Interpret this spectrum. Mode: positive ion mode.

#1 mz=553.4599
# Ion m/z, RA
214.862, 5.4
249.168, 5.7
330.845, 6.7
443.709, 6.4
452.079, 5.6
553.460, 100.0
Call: Composition C35H62NaO3+; not identified further. This ion alone may not settle the call. Retention time: 4385 s.

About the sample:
Organism: Halapricum desulfurican
MS platform: Q Exactive
Study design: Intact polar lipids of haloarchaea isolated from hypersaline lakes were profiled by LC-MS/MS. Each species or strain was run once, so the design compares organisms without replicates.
This injection: strain: HSR12-1; material: archaeal cells, intact polar lipids
Dataset: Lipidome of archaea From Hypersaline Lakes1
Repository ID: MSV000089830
